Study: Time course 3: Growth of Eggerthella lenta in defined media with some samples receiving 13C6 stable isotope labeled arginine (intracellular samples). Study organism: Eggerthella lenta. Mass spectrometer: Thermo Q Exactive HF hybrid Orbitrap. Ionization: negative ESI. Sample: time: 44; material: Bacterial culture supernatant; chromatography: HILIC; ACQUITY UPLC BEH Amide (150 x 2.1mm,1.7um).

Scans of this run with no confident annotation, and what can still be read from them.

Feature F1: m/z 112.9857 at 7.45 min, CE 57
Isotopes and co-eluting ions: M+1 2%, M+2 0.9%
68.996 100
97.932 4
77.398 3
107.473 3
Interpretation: [M-H]- of C2HF3O2, probably Trifluoroacetic acid, O=C(O)C(F)(F)F. Class: Carboxylic acids and derivatives. Confidence 0.82.
Peak assignments: 68.996: CF3- (CO2 lost)
Chance of each structure for C2HF3O2 [M-H]-: Trifluoroacetic acid, O=C(O)C(F)(F)F 82%; other 18%

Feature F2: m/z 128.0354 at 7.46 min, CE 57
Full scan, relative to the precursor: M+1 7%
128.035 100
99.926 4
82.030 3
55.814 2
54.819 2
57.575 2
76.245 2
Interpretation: The ion is C5H6NO3-. A better scan would help confirm this.

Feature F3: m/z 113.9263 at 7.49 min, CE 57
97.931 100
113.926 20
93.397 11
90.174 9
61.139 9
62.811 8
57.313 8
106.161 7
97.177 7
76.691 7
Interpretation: Likely inorganic or metal-containing ion. A better scan would help confirm this. Confidence 0.78.

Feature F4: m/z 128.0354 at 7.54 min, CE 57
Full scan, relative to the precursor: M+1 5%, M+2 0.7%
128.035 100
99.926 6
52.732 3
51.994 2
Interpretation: The ion is C5H6NO3-. A better scan would help confirm this.

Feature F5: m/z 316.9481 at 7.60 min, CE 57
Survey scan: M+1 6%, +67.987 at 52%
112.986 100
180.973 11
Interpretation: Reads as salt cluster ion (C5H5O10Na4-). A better scan would help confirm this. Confidence 0.89.

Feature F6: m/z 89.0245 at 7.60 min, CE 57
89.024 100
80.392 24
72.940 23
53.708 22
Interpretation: Ion formula probably C3H5O3-. A better scan would help confirm this.

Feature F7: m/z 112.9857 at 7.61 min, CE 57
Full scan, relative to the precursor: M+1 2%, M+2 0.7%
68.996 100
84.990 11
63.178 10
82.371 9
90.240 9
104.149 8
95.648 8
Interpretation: [M-H]- of C2HF3O2; a weak lead is Trifluoroacetic acid, O=C(O)C(F)(F)F or something close to it. Confidence 0.52.
Peak assignments: 68.996: CF3- (CO2 lost); 84.990: CF3O- (CO lost)
Chance of each structure for C2HF3O2 [M-H]-: Trifluoroacetic acid, O=C(O)C(F)(F)F 48%; other 52%

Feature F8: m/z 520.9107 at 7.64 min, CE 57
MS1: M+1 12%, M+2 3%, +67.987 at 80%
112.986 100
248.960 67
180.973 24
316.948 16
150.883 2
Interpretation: Likely inorganic or metal-containing ion. Confidence 0.80.

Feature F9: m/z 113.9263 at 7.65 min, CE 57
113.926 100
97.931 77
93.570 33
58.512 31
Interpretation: Likely inorganic or metal-containing ion. A better scan would help confirm this. Confidence 0.78.

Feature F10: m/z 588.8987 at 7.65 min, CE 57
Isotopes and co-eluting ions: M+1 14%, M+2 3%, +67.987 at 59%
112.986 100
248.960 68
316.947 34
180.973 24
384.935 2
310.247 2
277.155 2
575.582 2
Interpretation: Likely inorganic or metal-containing ion. Confidence 0.80.

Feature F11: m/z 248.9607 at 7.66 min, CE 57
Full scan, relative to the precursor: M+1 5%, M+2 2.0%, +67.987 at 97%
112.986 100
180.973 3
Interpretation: Reads as salt cluster ion (C4O4F6Na-). Confidence 0.97.

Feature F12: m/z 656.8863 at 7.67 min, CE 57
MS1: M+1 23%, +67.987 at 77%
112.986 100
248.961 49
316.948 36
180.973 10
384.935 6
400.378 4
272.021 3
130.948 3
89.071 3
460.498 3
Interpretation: Likely inorganic or metal-containing ion. Confidence 0.80.

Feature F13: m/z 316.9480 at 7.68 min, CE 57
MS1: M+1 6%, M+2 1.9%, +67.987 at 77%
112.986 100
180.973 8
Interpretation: Reads as salt cluster ion (C5HO6F6Na2-). Confidence 0.95.

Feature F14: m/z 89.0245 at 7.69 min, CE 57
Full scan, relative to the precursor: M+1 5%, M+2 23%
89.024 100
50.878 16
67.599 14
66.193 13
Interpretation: Ion formula probably C3H5O3-. A better scan would help confirm this.

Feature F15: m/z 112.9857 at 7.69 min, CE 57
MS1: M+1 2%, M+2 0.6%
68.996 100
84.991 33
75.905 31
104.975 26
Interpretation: [M-H]- of C2HF3O2; best candidate, uncertain: Trifluoroacetic acid, O=C(O)C(F)(F)F. Class: Carboxylic acids and derivatives. Confidence 0.51.
Peak assignments: 68.996: CF3- (CO2 lost); 84.991: CF3O- (CO lost)
Chance of each structure for C2HF3O2 [M-H]-: Trifluoroacetic acid, O=C(O)C(F)(F)F 51%; 2,2-difluoro-2-hydroxyacetyl fluoride, O=C(F)C(O)(F)F 15%; other 34%

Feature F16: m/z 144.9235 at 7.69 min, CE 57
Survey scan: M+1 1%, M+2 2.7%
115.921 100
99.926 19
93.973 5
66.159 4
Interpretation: Likely inorganic or metal-containing ion. A better scan would help confirm this. Confidence 0.78.

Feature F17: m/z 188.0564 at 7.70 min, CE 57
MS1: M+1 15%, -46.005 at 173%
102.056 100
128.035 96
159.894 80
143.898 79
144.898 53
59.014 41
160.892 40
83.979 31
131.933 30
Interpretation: The ion is C7H10NO5-. Some main peaks are unassigned, so the spectrum may be mixed.

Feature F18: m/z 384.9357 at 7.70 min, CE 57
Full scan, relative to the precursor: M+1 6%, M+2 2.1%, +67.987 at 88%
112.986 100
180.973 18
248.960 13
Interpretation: Reads as salt cluster ion (C6O6F9Na2-). Confidence 0.96.

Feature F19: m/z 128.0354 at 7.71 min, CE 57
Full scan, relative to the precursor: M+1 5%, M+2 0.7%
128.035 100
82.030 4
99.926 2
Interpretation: The ion is C5H6NO3-. A better scan would help confirm this. Confidence 0.98.
Peak assignments: 82.030: C4H4NO- (CH2O2 lost); 128.035: C5H6NO3- precursor

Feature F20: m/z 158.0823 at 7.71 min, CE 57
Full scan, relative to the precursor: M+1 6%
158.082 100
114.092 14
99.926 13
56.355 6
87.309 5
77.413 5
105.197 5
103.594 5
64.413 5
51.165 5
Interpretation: Ion C7H12NO3-, likely [M-H]- of C7H13NO3; structure open.

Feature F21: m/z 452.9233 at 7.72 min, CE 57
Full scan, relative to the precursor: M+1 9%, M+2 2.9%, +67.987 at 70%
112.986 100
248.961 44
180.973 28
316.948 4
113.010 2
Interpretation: Likely inorganic or metal-containing ion. Confidence 0.80.

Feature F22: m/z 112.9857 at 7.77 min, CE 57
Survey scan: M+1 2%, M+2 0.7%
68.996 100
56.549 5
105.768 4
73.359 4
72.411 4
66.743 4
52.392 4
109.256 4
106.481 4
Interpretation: [M-H]- of C2HF3O2, probably Trifluoroacetic acid, O=C(O)C(F)(F)F. A better scan would help confirm this. Confidence 0.76.
Peak assignments: 68.996: CF3- (CO2 lost)
Chance of each structure for C2HF3O2 [M-H]-: Trifluoroacetic acid, O=C(O)C(F)(F)F 76%; other 24%

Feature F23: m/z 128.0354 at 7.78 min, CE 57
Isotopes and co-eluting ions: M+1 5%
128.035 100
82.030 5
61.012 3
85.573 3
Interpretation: The ion is C5H6NO3-. A better scan would help confirm this.

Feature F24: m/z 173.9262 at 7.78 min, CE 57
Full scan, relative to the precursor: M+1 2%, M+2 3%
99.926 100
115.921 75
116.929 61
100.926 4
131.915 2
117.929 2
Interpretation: Likely metal adduct ion. Confidence 0.86.

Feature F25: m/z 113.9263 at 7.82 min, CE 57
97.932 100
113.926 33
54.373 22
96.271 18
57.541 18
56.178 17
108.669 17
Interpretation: Likely inorganic or metal-containing ion. A better scan would help confirm this. Confidence 0.78.

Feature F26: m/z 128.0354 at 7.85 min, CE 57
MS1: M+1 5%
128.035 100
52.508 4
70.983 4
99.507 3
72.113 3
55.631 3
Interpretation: The ion is C5H6NO3-. A better scan would help confirm this.

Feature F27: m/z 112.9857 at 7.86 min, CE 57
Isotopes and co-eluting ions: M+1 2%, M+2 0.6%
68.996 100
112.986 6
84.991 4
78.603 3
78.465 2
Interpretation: [M-H]- of C2HF3O2, probably Trifluoroacetic acid, O=C(O)C(F)(F)F. Class: Carboxylic acids and derivatives. Confidence 0.81.
Peak assignments: 68.996: CF3- (CO2 lost); 112.986: C2F3O2- precursor
Chance of each structure for C2HF3O2 [M-H]-: Trifluoroacetic acid, O=C(O)C(F)(F)F 81%; other 19%

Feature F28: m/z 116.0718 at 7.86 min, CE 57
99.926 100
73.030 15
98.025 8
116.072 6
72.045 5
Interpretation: Ion C5H10NO2-, likely [M-H]- of C5H11NO2; structure open. Some main peaks are unassigned, so the spectrum may be mixed. The spectrum may be mixed.

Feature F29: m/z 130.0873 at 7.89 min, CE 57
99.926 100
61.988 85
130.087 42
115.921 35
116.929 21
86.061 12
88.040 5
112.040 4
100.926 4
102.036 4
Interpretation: Ion formula probably C6H12NO2-. Some main peaks are unassigned, so the spectrum may be mixed. The spectrum may be mixed.

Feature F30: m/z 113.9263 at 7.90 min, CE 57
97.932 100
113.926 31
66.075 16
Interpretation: Likely inorganic or metal-containing ion. A better scan would help confirm this. Confidence 0.78.
